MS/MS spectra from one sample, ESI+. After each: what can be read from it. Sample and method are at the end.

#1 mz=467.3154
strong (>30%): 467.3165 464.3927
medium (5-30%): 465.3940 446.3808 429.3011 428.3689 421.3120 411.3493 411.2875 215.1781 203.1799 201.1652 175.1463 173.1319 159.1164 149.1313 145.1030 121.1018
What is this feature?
Best ion formula, uncertain: C30H43O4+. Retention 4.7 min.

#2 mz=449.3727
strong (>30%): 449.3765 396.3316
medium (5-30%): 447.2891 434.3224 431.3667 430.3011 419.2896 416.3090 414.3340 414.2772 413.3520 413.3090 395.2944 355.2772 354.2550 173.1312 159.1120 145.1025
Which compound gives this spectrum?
Best ion formula, uncertain: C27H49N2O3+. A better scan would help confirm this. Retention 4.7 min.

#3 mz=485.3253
strong (>30%): 485.3228 [precursor] 467.3167 [C30H43O4+ (loss of H2O)] 201.1640 [C15H21+]
medium (5-30%): 468.3551 468.3236 [C30H44O4+•] 457.3880 455.3171 [C29H43O4+ (loss of CH2O)] 448.8828 448.3727 440.3270 [C29H44O3+•] 439.3229 [C29H43O3+ (loss of CH2O2)] 187.1463 173.1332 [C13H17+] 163.1482 [C12H19+] 161.1335 [C12H17+] 149.1338 [C11H17+] 133.1011 [C10H13+] 111.0808 [C7H11O+]
What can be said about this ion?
C30H45O5+; most likely C30H44O5 as [M+H]+. No structure assigned. Confidence 0.76. Retention 4.8 min.

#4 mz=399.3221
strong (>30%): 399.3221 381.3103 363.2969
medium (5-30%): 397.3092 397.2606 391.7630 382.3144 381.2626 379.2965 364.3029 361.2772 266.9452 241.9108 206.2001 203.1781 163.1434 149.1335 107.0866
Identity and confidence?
Best ion formula, uncertain: C22H43N2O4+. A better scan would help confirm this. Retention 4.8 min.

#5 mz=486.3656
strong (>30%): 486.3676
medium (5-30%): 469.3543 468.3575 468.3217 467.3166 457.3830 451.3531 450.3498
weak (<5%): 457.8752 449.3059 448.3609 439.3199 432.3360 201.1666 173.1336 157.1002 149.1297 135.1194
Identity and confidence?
Best ion formula, uncertain: C29H48N3O3+. A better scan would help confirm this. Retention 4.8 min.

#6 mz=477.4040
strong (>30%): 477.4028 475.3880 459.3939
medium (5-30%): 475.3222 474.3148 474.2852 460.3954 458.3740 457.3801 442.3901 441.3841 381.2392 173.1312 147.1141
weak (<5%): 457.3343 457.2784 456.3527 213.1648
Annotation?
Composition C29H53N2O3+; not identified further. A better scan would help confirm this. Retention 4.8 min.

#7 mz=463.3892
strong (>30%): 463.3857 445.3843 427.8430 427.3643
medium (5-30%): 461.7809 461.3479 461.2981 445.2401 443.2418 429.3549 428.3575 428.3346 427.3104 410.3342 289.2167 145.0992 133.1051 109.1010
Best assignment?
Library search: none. No formula scored well. Low-mass fragments fit 109.1010 C8H13+. Retention 4.8 min.

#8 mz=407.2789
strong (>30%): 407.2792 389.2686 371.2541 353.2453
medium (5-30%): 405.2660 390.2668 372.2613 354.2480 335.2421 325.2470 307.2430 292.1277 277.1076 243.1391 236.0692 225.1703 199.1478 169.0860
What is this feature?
Composition C24H39O5+; not identified further. A better scan would help confirm this. Retention 4.8 min.

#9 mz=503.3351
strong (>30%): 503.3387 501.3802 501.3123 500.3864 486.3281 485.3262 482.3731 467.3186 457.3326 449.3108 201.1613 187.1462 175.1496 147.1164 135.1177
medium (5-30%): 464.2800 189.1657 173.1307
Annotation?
Best ion formula, uncertain: C30H47O6+. Retention 4.8 min.

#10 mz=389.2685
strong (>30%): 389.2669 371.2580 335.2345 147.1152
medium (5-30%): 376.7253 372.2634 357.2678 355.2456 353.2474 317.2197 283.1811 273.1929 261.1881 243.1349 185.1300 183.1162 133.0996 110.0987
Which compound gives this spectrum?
C24H37O4+; most likely C24H36O4 as [M+H]+. No structure assigned. Much of the strong signal is not assigned to this ion. Retention 4.8 min.

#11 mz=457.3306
strong (>30%): 457.3358 [precursor] 455.3559 455.2648 439.3202 [C29H43O3+ (loss of H2O)] 357.2777 [C24H37O2+] 341.2504 [C23H33O2+] 203.1797 [C15H23+] 201.1600 189.1644 [C14H21+] 177.1624 175.1493 [C13H19+] 173.1300 147.1180 [C11H15+] 135.1179 [C10H15+] 121.1013 [C9H13+] 119.0866 [C9H11+] 95.0845 [C7H11+] 85.0290 [C4H5O2+]
Best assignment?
Best ion formula, uncertain: C29H45O4+. Confidence 0.87. Retention 4.9 min.

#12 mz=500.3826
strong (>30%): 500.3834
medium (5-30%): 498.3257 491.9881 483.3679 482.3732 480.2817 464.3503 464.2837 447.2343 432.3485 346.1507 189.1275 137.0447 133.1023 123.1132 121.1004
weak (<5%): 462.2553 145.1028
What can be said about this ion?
Best ion formula, uncertain: C24H54NO9+. A better scan would help confirm this. Retention 4.9 min.

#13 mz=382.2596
strong (>30%): 382.2584 [precursor] 232.1166 [C10H18NO5+]
medium (5-30%): 380.2923 366.3194 365.3167 348.2828 135.1159 [C10H15+] 85.0290 [C4H5O2+]
weak (<5%): 362.2802 349.2912 346.2592 233.1218 192.1468 189.1674 179.1439 [C12H19O+] 144.1005 125.0972 [C8H13O+] 83.0859 [C6H11+]
What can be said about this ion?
Best ion formula, uncertain: C21H36NO5+. Confidence 0.58. Retention 4.9 min.

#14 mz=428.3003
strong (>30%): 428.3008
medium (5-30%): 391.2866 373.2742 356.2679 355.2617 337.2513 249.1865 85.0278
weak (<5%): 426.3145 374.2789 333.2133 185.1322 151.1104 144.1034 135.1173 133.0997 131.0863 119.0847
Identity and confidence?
Best ion formula, uncertain: C23H42NO6+. A better scan would help confirm this. Retention 5.0 min.

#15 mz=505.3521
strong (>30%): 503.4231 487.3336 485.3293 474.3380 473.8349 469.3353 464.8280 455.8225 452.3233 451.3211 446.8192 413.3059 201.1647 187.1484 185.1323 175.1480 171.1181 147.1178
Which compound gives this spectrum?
Composition C30H49O6+; not identified further. Retention 5.0 min.

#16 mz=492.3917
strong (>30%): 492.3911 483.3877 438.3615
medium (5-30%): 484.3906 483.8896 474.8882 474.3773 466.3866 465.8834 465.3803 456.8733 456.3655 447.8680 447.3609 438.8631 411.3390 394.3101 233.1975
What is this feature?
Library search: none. No formula scored well. Mass differences fit HCN to 465.3803, 3 H2O to 438.3615. Retention 5.1 min.

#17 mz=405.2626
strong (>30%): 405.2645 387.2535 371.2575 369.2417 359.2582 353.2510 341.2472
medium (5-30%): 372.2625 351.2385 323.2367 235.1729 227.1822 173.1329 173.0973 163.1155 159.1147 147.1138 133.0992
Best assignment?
Composition C24H37O5+; not identified further. Retention 5.1 min.

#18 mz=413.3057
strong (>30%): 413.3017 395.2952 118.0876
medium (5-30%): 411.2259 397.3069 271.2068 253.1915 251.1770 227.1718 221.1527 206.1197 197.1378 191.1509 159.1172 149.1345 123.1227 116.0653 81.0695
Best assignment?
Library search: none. No formula scored well. Mass differences fit H2O to 395.2952. Low-mass fragments fit 159.1172 C12H15+, 118.0876 C5H12NO2+. Retention 5.1 min.

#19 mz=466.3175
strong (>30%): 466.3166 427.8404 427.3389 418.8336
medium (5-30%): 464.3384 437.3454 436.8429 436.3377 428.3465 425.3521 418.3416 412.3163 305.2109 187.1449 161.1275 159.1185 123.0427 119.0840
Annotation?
Best ion formula, uncertain: C26H44NO6+. Much of the strong signal is not assigned to this ion. Retention 5.1 min.

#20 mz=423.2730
strong (>30%): 423.2734 [precursor] 405.2615 [C24H37O5+ (loss of H2O)] 341.2486 [C23H33O2+ (loss of CH6O4)]
medium (5-30%): 406.2668 387.2508 [C24H35O4+ (loss of 2 H2O)] 351.2332 [C24H31O2+ (loss of H8O4)] 342.2487 328.1494 323.2360 [C23H31O+] 293.1968 [C14H29O6+] 201.1674 199.1467 195.1369 [C12H19O2+] 189.1322 171.1176 [C13H15+] 135.1170 [C10H15+] 130.0659 121.1007 [C9H13+]
What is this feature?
C24H39O6+; most likely C24H38O6 as [M+H]+. No structure assigned. Confidence 0.83. Retention 5.2 min.

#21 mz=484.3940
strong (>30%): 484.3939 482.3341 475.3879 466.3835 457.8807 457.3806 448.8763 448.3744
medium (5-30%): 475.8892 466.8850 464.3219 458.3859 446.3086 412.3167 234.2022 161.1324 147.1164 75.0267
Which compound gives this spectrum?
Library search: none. No formula scored well. Mass differences fit H2O to 466.3835, 2 H2O to 448.3744. Low-mass fragments fit 161.1324 C12H17+. Retention 5.2 min.

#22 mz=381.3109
strong (>30%): 381.3108 [precursor] 363.3010 [C22H39N2O2+ (loss of H2O)]
medium (5-30%): 364.3053 346.2749 [C22H36NO2+ (loss of H2O + NH3)] 292.2276 [C18H30NO2+ (loss of C4H11NO)] 163.0720 151.0767 [C9H11O2+]
weak (<5%): 379.2909 379.2567 365.3198 363.2540 293.2245 [C17H29N2O2+ (loss of C5H12O)] 275.2027 203.1803 [C15H23+] 165.0952 147.1145 135.0819 [C9H11O+] 126.0895
Identity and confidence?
Best ion formula, uncertain: C22H41N2O3+. Confidence 0.82. Retention 5.2 min.

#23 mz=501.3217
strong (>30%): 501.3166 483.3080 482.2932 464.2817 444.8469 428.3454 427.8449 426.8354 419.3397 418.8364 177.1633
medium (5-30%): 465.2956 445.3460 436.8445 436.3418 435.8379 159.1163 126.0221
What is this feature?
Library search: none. No formula scored well. Retention 5.2 min.

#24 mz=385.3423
strong (>30%): 385.3413 [precursor] 367.3313 [C22H43N2O2+ (loss of H2O)] 350.3052 [C22H40NO2+ (loss of H2O + NH3)]
medium (5-30%): 383.2995 383.2394 368.3307 367.2800 351.3105
weak (<5%): 383.3253 367.3996 365.3094 347.3088 332.2924 303.2257 269.2289 268.2419 211.1514 81.0694 [C6H9+]
Best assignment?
C22H45N2O3+; most likely C22H44N2O3 as [M+H]+. No structure assigned. Confidence 0.70. Retention 5.3 min.

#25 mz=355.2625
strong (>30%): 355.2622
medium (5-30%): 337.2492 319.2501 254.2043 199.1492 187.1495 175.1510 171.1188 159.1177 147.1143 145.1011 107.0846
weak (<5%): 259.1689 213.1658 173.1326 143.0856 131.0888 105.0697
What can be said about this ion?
Composition C24H35O2+; not identified further. Retention 5.3 min.

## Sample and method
Species: Mus musculus
MS platform: maXis
Preparation in this study: Tissue and biofluid extracts analysed by LC-MS/MS on a Bruker maXis qTOF; dilution series and pooled mixes included as quality controls.
Treatment: poly I:C, Streptococcus
Material: cecum
Data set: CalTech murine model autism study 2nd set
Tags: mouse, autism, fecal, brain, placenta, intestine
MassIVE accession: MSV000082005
